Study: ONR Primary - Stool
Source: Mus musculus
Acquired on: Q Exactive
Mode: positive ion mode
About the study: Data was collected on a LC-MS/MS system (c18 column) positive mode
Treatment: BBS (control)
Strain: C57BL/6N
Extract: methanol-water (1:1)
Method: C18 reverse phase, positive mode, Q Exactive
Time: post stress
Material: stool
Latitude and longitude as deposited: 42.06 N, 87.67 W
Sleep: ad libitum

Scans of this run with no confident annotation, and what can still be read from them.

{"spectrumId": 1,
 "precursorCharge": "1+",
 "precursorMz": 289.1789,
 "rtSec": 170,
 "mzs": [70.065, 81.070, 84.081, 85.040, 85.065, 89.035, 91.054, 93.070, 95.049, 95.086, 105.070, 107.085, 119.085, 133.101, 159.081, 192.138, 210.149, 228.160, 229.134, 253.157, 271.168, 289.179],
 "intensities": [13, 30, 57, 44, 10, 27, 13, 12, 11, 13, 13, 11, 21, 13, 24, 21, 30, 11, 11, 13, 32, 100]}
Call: Precursor loses H2O to 271.168. Fragments with one fitting formula: 133.101 C10H13+, 119.085 C9H11+, 107.085 C8H11+, 105.070 C8H9+, 95.086 C7H11+, 95.049 C6H7O+, 93.070 C7H9+, 91.054 C7H7+, 85.065 C5H9O+, 85.040 C3H5N2O+, 84.081 C5H10N+, 81.070 C6H9+, 70.065 C4H8N+.

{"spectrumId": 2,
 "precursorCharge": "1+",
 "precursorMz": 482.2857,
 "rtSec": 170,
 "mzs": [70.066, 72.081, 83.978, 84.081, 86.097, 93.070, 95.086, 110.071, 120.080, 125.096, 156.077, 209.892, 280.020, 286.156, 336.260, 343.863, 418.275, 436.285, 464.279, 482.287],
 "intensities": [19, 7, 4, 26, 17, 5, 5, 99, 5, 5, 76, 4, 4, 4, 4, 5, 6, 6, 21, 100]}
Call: Formula candidates: C24H40N3O7+ 0.64. If right, neutral C24H39N3O7, [M+H]+. If C24H40N3O7+: peaks explained: 156.077 C6H10N3O2+, 125.096 C8H13O+, 120.080 C8H10N+, 110.071 C5H8N3+, 95.086 C7H11+, 93.070 C7H9+, 86.097 C5H12N+, 84.081 C5H10N+, 72.081 C4H10N+, 70.066 C4H8N+.

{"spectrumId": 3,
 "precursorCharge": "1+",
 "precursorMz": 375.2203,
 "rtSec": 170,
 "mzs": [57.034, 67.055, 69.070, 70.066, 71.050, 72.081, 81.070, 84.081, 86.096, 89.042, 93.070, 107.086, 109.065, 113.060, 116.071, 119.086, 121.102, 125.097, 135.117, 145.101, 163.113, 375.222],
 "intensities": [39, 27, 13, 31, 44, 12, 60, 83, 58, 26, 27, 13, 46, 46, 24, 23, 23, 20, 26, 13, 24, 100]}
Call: Fragments with one fitting formula: 145.101 C11H13+, 135.117 C10H15+, 125.097 C8H13O+, 121.102 C9H13+, 119.086 C9H11+, 116.071 C5H10NO2+, 113.060 C6H9O2+, 109.065 C7H9O+, 107.086 C8H11+, 93.070 C7H9+, 86.096 C5H12N+, 84.081 C5H10N+, 81.070 C6H9+, 72.081 C4H10N+, 71.050 C4H7O+, 70.066 C4H8N+, 69.070 C5H9+, 67.055 C5H7+, 57.034 C3H5O+.

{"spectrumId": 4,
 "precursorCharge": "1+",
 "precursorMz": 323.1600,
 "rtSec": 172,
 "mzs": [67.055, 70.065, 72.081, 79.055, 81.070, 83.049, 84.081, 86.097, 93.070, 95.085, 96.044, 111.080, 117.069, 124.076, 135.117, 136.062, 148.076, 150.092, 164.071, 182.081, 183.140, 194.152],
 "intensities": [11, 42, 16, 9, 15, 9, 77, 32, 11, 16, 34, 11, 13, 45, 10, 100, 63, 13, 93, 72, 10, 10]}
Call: Tentative composition C16H23N2O5+. This ion alone may not settle the call.
Assigned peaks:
  m/z 182.081 C9H12NO3+ (loss of C7H11NO2)
  m/z 164.071 C9H10NO2+ (loss of C7H13NO3)
  m/z 150.092 C9H12NO+ (loss of C7H11NO4)
  m/z 148.076 C9H10NO+ (loss of C7H13NO4)
  m/z 135.117 C10H15+ (loss of C6H8N2O5)
  m/z 124.076 C7H10NO+ (loss of C9H13NO4)
  m/z 117.069 C9H9+
  m/z 111.080 C7H11O+
  m/z 96.044 C5H6NO+
  m/z 95.085 C7H11+
  m/z 93.070 C7H9+
  m/z 86.097 C5H12N+
  m/z 84.081 C5H10N+
  m/z 83.049 C5H7O+
  m/z 81.070 C6H9+
  m/z 79.055 C6H7+
  m/z 72.081 C4H10N+
  m/z 70.065 C4H8N+
  m/z 67.055 C5H7+

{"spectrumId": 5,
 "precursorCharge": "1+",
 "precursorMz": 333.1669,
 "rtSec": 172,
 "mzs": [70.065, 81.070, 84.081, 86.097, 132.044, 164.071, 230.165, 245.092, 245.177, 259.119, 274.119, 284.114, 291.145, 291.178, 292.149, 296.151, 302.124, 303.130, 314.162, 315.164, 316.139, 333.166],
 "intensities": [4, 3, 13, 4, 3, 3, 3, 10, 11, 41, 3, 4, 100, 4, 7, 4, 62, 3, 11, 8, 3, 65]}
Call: Tentative composition C15H21N6O3+. A better scan would help confirm this.
Assigned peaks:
  m/z 333.166 C15H21N6O3+ (precursor)
  m/z 302.124 C14H16N5O3+ (loss of CH5N)
  m/z 291.145 C14H19N4O3+ (loss of CH2N2)
  m/z 259.119 C13H15N4O2+ (loss of C2H6N2O)
  m/z 245.177 C14H21N4+ (loss of CN2O3)
  m/z 245.092 C13H13N2O3+ (loss of C2H8N4)
  m/z 86.097 C5H12N+
  m/z 84.081 C5H10N+

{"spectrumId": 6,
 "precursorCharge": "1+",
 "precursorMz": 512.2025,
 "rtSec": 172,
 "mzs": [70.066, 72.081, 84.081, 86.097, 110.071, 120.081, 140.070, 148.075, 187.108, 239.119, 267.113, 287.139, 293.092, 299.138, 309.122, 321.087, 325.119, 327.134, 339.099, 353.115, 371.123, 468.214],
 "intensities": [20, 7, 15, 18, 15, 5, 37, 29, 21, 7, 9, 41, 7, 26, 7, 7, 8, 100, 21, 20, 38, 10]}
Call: Tentative composition C26H30N3O8+.
Assigned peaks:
  m/z 468.214 C25H30N3O6+ (loss of CO2)
  m/z 371.123 C19H19N2O6+ (loss of C7H11NO2)
  m/z 339.099 C18H15N2O5+ (loss of C8H15NO3)
  m/z 327.134 C18H19N2O4+ (loss of C8H11NO4)
  m/z 325.119 C18H17N2O4+ (loss of C8H13NO4)
  m/z 321.087 C18H13N2O4+ (loss of C8H17NO4)
  m/z 309.122 C18H17N2O3+
  m/z 299.138 C17H19N2O3+
  m/z 293.092 C17H13N2O3+
  m/z 287.139 C16H19N2O3+
  m/z 267.113 C16H15N2O2+
  m/z 239.119 C15H15N2O+
  m/z 187.108 C8H15N2O3+
  m/z 148.075 C9H10NO+
  m/z 140.070 C7H10NO2+
  m/z 120.081 C8H10N+
  m/z 110.071 C5H8N3+
  m/z 86.097 C5H12N+
  m/z 84.081 C5H10N+
  m/z 72.081 C4H10N+
  m/z 70.066 C4H8N+

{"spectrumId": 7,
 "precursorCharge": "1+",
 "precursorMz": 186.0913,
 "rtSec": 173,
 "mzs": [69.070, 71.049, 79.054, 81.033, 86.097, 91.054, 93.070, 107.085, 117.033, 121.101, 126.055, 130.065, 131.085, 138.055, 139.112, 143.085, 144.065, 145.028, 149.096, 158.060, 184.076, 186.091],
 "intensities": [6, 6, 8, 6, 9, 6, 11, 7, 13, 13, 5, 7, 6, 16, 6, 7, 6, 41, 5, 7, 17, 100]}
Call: Precursor loses C2H4 to 158.060, HNCO to 143.085. Fragments with one fitting formula: 143.085 C11H11+, 131.085 C10H11+, 130.065 C9H8N+, 121.101 C9H13+, 107.085 C8H11+, 93.070 C7H9+, 91.054 C7H7+, 81.033 C5H5O+, 79.054 C6H7+.

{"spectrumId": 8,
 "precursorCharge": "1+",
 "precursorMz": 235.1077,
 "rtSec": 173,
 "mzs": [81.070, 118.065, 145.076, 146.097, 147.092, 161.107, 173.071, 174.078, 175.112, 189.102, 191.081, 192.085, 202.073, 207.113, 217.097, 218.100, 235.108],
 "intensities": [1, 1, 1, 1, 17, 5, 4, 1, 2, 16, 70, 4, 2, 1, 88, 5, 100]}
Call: [M+H]+ of C12H14N2O3; best candidate, uncertain: 4-(2-hydroxyethyl)-6,7-dimethyl-1H-quinoxaline-2,3-dione, Cc1cc2[nH]c(=O)c(=O)n(CCO)c2cc1C.
Assigned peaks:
  m/z 235.108 C12H15N2O3+ (precursor)
  m/z 217.097 C12H13N2O2+ (loss of H2O)
  m/z 191.081 C10H11N2O2+ (loss of C2H4O)
  m/z 189.102 C11H13N2O+ (loss of CH2O2)
  m/z 173.071 C10H9N2O+ (loss of C2H6O2)
  m/z 161.107 C10H13N2+ (loss of C2H2O3)
  m/z 147.092 C9H11N2+ (loss of C3H4O3)
Chance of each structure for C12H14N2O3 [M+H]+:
  4-(2-hydroxyethyl)-6,7-dimethyl-1H-quinoxaline-2,3-dione, Cc1cc2[nH]c(=O)c(=O)n(CCO)c2cc1C, p=56%
  none of these, p=44%
